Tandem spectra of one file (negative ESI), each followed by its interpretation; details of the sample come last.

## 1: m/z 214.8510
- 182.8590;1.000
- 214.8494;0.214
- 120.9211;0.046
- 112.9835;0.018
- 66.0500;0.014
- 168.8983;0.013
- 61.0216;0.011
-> Reads as inorganic or metal-containing ion. A better scan would help confirm this. The spectrum may be mixed. Observed at 1894 s. Collision energy 21.5.

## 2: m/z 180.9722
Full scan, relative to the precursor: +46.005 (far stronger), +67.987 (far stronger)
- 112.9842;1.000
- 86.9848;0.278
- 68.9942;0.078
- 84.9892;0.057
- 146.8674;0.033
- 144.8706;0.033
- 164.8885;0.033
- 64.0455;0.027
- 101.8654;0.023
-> Reads as inorganic or metal-containing ion. Observed at 1894 s. Collision energy 21.5.

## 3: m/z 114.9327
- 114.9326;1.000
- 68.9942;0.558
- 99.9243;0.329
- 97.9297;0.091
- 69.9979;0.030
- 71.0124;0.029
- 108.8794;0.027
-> Reads as inorganic or metal-containing ion. A better scan would help confirm this. Observed at 1894 s. Collision energy 21.5.

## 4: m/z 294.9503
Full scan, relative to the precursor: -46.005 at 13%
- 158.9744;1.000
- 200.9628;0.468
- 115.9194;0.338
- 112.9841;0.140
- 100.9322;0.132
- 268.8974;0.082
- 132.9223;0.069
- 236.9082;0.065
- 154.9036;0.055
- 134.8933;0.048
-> Reads as inorganic or metal-containing ion. Observed at 1894 s. Collision energy 21.5.

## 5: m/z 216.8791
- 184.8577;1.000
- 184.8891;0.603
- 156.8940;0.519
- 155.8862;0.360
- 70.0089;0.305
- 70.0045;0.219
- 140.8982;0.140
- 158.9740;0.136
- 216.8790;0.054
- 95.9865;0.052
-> Reads as inorganic or metal-containing ion. The spectrum may be mixed. Observed at 1894 s. Collision energy 21.5.

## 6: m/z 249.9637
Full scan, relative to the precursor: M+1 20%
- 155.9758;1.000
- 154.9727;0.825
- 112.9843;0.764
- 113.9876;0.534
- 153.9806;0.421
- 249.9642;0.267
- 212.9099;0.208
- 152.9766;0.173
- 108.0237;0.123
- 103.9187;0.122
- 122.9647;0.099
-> Reads as inorganic or metal-containing ion. Observed at 1894 s. Collision energy 21.5.

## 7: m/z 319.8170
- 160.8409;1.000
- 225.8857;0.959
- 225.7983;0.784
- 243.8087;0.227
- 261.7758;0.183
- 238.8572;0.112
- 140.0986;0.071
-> Reads as inorganic or metal-containing ion. Observed at 1895 s. Collision energy 21.5.

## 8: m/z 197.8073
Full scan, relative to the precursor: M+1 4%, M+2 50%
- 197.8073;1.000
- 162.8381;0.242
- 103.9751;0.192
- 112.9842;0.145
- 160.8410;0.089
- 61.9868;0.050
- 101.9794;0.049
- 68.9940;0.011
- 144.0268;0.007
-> Reads as inorganic or metal-containing ion. Observed at 1895 s. Collision energy 21.5.

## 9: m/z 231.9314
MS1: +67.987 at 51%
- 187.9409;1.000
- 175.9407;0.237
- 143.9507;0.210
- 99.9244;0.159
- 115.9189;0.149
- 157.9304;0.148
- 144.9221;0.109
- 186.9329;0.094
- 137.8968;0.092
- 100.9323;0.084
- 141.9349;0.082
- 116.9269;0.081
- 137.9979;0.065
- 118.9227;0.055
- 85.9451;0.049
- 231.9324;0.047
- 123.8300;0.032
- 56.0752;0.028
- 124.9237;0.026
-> Reads as inorganic or metal-containing ion. Observed at 1895 s. Collision energy 21.5.

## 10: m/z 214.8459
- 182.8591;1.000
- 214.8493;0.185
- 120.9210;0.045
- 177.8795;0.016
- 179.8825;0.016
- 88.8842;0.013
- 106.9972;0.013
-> Reads as inorganic or metal-containing ion. A better scan would help confirm this. The spectrum may be mixed. Observed at 1895 s. Collision energy 21.5.

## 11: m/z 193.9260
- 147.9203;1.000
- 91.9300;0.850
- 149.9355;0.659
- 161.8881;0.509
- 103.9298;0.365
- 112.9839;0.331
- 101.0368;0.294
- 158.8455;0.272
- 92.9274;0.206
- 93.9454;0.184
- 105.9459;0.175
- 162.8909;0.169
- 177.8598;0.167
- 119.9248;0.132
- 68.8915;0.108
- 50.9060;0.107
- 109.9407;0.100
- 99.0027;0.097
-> Reads as inorganic or metal-containing ion. The spectrum may be mixed. Observed at 1895 s. Collision energy 21.5.

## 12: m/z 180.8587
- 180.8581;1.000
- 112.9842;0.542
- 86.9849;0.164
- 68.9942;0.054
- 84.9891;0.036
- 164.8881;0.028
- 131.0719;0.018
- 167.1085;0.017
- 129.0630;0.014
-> Reads as inorganic or metal-containing ion. The spectrum may be mixed. Observed at 1896 s. Collision energy 21.5.

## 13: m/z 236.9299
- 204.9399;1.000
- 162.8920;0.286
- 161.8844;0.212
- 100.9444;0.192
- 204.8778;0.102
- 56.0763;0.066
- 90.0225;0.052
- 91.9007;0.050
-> Reads as inorganic or metal-containing ion. Observed at 1896 s. Collision energy 21.5.

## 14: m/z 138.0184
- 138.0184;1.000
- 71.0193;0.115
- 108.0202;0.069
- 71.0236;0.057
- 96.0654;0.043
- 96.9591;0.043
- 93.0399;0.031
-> Reads as inorganic or metal-containing ion. A better scan would help confirm this. Observed at 1896 s. Collision energy 21.5.

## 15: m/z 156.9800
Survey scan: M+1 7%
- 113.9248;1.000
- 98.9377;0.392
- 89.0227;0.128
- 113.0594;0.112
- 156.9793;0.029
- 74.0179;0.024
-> Reads as inorganic or metal-containing ion. Observed at 1896 s. Collision energy 21.5.

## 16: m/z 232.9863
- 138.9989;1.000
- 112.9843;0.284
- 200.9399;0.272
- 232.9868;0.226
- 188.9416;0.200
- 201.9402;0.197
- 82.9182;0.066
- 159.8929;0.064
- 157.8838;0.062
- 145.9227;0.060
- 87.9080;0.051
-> Reads as inorganic or metal-containing ion. A better scan would help confirm this. The spectrum may be mixed. Observed at 1897 s. Collision energy 21.5.

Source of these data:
Source: Solanum lycopersicum
MS platform: Thermo Q Exactive Plus Orbitrap
Study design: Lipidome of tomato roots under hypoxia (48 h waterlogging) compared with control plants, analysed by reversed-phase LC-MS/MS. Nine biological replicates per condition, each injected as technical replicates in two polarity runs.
Sample: material: roots; extract: isopropanol/chloroform/methanol lipid extraction; strain: Moneymaker; treatment: hypoxia (48 h waterlogging); method: C30 reversed phase, negative mode
Data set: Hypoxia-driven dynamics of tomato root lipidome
